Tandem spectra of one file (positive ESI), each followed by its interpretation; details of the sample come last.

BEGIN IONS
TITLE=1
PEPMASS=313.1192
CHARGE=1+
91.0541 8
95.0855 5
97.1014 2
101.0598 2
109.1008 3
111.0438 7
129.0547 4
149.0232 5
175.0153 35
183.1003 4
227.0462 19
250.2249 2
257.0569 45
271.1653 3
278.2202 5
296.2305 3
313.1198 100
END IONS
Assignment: Mass differences fit C4H8 to 257.0569. Low-mass fragments fit 129.0547 C6H9O3+, 111.0438 C6H7O2+, 109.1008 C8H13+, 95.0855 C7H11+, 91.0541 C7H7+. Formula candidates: C15H22O5P+ (76% of fragment height); C16H22ClO4+ (76% of fragment height). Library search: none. RT 10.3 min.

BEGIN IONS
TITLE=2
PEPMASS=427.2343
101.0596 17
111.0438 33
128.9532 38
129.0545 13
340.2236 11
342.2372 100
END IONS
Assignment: Low-mass fragments fit 129.0545 C6H9O3+, 111.0438 C6H7O2+, 101.0596 C5H9O2+. No formula scored well. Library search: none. RT 12.7 min.

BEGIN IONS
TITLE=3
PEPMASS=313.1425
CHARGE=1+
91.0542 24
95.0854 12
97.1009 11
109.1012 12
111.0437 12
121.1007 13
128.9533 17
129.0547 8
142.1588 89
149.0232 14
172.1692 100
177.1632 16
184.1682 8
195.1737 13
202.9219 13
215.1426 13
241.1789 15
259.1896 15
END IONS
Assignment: Tentative composition C19H21O4+. This scan alone may not settle the call. RT 12.4 min.

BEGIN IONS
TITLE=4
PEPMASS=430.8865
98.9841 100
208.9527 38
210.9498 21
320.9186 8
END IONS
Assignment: Reads as inorganic or metal-containing ion. RT 10.7 min.

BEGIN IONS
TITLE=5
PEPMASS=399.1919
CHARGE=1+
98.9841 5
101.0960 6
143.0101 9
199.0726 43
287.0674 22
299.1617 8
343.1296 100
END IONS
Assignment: Mass differences fit C4H8 to 343.1296. Formula candidates: C20H32O6P+ (92% of fragment height); C25H28NaO3+ (92% of fragment height). The first would be C20H31O6P as [M+H]+. Assuming C20H32O6P+: fragment formulas: 343.1296 C16H24O6P+, 299.1617 C12H28O6P+, 287.0674 C12H16O6P+, 199.0726 C6H16O5P+, 143.0101 C2H8O5P+, 101.0960 C6H13O+, 98.9841 H4O4P+. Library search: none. RT 11.8 min.

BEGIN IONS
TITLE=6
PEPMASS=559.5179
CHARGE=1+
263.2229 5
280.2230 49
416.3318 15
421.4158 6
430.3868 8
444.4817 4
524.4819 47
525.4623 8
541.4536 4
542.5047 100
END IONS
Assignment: Tentative composition C36H67N2O2+. This scan alone may not settle the call. Some main peaks are unassigned, so the spectrum may be mixed. RT 12.6 min.

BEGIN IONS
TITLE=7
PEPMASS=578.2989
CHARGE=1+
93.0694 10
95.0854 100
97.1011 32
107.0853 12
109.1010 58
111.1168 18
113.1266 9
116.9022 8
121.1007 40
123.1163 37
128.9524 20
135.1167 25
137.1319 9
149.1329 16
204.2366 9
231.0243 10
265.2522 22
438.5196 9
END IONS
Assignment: Low-mass fragments fit 149.1329 C11H17+, 137.1319 C10H17+, 135.1167 C10H15+, 123.1163 C9H15+, 121.1007 C9H13+, 111.1168 C8H15+, 109.1010 C8H13+, 107.0853 C8H11+, 97.1011 C7H13+, 95.0854 C7H11+, 93.0694 C7H9+. Formula candidates: C23H48NO15+ (71% of fragment height); C27H50NO8P2+ (77% of fragment height). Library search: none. RT 11.7 min.

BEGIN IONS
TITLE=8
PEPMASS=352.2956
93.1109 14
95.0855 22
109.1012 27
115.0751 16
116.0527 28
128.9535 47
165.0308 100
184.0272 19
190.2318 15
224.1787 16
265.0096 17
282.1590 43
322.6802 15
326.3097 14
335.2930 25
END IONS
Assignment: Low-mass fragments fit 115.0751 C6H11O2+, 109.1012 C8H13+, 95.0855 C7H11+. No formula scored well. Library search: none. RT 10.0 min.

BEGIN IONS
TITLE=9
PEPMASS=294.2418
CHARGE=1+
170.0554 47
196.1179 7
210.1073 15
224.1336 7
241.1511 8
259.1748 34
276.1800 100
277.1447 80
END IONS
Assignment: Tentative composition C18H32NO2+. This scan alone may not settle the call. Some main peaks are unassigned, so the spectrum may be mixed. RT 11.0 min.

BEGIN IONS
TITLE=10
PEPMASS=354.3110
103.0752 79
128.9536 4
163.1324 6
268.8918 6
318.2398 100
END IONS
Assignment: Reads as siloxane background ion. This scan alone may not settle the call. RT 12.0 min.

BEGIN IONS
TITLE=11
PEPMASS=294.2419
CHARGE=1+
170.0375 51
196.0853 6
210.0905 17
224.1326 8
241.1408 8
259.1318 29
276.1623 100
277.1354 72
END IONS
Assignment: The ion is C18H32NO2+. This scan alone may not settle the call. Some main peaks are unassigned, so the spectrum may be mixed. RT 12.0 min.

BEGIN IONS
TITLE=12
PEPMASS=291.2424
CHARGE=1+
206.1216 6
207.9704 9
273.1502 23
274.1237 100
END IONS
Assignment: The ion is C18H31N2O+. This scan alone may not settle the call. Some main peaks are unassigned, so the spectrum may be mixed. RT 12.1 min.

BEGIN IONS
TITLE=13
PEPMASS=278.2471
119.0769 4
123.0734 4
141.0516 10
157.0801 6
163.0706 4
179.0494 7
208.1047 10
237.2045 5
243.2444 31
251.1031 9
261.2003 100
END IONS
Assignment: The ion is C18H32NO+. This scan alone may not settle the call. Some main peaks are unassigned, so the spectrum may be mixed. RT 12.6 min.

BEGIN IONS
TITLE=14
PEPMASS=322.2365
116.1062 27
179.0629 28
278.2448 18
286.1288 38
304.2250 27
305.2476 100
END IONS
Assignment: Tentative composition C19H32NO3+. RT 11.2 min.

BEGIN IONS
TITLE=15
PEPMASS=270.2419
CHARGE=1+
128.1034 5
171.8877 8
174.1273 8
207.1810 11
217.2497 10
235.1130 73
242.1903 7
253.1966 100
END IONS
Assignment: The ion is C16H32NO2+. This scan alone may not settle the call. Some main peaks are unassigned, so the spectrum may be mixed. RT 12.5 min.

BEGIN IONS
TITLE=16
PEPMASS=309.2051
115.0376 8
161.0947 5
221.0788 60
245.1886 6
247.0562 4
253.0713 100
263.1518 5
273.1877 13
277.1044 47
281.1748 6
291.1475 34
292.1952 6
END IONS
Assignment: The ion is C18H29O4+. This scan alone may not settle the call. Some main peaks are unassigned, so the spectrum may be mixed. RT 10.9 min.

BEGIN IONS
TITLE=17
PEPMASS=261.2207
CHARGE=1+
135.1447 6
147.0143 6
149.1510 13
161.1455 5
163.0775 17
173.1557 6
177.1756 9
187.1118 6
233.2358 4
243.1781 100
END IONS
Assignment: The ion is C18H29O+. This scan alone may not settle the call. Some main peaks are unassigned, so the spectrum may be mixed. RT 11.7 min.

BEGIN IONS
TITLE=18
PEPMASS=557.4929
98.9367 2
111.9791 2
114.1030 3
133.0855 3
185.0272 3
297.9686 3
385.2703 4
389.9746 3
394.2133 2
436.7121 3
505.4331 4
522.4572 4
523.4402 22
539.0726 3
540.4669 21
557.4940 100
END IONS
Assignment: Mass differences fit NH3 to 540.4669, H2O + NH3 to 522.4572. No formula scored well. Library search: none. RT 10.9 min.

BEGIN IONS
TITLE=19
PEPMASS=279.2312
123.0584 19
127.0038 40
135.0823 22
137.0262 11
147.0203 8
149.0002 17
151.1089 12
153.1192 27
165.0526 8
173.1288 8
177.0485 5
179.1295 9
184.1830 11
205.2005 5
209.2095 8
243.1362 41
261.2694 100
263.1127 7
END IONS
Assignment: The ion is C18H31O2+. This scan alone may not settle the call. Some main peaks are unassigned, so the spectrum may be mixed. RT 12.4 min.

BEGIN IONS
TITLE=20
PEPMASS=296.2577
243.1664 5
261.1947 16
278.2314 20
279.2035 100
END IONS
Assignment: The ion is C18H34NO2+. This scan alone may not settle the call. Some main peaks are unassigned, so the spectrum may be mixed. RT 10.4 min.

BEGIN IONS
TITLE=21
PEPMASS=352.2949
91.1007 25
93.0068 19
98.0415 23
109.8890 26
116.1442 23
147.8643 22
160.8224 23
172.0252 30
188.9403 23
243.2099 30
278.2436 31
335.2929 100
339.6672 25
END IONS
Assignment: Tentative composition C20H38N3O2+. This scan alone may not settle the call. RT 11.0 min.

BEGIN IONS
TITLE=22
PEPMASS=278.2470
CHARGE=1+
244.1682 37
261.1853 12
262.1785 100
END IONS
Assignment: The ion is C18H32NO+. This scan alone may not settle the call. Some main peaks are unassigned, so the spectrum may be mixed. RT 11.2 min.

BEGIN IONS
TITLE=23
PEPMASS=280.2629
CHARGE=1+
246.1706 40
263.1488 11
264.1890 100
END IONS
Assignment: The ion is C18H34NO+. This scan alone may not settle the call. Some main peaks are unassigned, so the spectrum may be mixed. RT 11.4 min.

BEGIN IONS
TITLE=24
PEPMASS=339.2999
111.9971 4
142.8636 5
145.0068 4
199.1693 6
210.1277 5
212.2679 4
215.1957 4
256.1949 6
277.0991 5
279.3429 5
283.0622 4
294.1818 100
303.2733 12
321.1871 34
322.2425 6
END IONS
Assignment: Tentative composition C20H39N2O2+. This scan alone may not settle the call. Some main peaks are unassigned, so the spectrum may be mixed. RT 11.8 min.

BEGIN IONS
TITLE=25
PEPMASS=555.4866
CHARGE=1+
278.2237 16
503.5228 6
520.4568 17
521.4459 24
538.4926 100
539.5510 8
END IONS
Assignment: Tentative composition C36H63N2O2+. This scan alone may not settle the call. RT 10.3 min.

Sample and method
Organism or sample type: Mus musculus
Acquired on: LTQ Orbitrap Velos
This injection: material: brain cortex; treatment: wild-type West Nile virus; method: LC-MS/MS lipidomics, positive mode, C18 150 mm; extract: MPLEx chloroform/methanol, lipid phase; strain: C57BL/6J; time: 1 days
Dataset: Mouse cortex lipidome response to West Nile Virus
Keywords: omics, lipidomics, WNV
